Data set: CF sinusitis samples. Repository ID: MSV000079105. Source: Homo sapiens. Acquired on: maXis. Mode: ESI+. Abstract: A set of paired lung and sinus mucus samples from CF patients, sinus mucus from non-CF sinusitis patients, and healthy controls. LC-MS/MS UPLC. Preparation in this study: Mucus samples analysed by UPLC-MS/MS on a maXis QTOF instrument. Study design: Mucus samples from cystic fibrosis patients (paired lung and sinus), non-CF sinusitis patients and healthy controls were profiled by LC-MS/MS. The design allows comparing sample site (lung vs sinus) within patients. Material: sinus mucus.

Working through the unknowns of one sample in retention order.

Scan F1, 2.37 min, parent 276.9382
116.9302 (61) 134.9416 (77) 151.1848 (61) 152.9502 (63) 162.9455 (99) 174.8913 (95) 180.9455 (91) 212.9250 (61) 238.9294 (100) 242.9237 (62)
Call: Reads as inorganic or metal-containing ion.

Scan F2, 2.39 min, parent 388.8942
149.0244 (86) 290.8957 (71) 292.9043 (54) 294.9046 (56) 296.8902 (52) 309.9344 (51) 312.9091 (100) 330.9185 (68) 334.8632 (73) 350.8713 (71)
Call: Reads as inorganic or metal-containing ion.

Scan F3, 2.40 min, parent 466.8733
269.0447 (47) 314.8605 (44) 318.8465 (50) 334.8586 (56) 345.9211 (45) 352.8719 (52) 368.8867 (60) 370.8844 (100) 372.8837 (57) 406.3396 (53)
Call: Reads as inorganic or metal-containing ion.

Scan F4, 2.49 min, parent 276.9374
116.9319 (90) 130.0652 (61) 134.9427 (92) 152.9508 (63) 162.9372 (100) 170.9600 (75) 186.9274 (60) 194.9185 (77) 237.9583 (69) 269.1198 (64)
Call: Reads as inorganic or metal-containing ion.

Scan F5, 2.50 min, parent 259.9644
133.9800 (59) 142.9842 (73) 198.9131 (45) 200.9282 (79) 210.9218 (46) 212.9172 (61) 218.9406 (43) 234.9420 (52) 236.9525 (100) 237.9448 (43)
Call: Reads as inorganic or metal-containing ion.

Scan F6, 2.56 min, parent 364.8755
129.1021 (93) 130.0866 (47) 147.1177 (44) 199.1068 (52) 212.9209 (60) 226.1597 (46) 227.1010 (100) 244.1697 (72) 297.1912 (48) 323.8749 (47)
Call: No confident match or formula.

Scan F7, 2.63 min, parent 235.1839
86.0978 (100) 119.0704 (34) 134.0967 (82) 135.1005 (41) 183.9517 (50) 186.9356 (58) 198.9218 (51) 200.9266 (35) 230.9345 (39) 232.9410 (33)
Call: Not annotated.

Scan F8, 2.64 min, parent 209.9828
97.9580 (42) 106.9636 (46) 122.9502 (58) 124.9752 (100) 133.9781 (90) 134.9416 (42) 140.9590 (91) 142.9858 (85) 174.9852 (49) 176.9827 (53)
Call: Reads as inorganic or metal-containing ion.

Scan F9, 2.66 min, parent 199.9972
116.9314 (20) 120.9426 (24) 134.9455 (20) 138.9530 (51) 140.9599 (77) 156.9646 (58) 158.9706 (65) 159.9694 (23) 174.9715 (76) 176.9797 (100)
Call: Reads as inorganic or metal-containing ion.

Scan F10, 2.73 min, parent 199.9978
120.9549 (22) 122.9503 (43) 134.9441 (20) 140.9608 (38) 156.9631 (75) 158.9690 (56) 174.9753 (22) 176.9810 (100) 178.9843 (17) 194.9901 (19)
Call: Reads as inorganic or metal-containing ion.

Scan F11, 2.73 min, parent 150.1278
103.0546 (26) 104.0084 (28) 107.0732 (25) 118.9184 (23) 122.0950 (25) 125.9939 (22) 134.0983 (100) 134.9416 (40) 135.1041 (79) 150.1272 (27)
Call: Precursor loses C2H4 to 122.0950.

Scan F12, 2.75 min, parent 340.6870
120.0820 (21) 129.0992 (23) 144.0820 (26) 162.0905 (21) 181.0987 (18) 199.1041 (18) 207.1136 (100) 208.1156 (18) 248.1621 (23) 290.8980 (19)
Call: Unassigned.

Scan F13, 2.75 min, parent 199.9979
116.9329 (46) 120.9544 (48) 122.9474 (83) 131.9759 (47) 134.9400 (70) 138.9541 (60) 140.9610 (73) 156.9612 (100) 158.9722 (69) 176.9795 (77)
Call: Reads as inorganic or metal-containing ion.

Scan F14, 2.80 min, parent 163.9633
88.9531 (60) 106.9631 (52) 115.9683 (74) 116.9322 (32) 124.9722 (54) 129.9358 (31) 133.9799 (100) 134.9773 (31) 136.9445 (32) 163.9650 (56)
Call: Reads as inorganic or metal-containing ion.

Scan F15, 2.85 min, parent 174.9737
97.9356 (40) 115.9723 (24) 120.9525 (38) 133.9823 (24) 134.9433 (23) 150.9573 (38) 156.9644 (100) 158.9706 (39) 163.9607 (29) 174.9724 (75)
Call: Reads as inorganic or metal-containing ion.
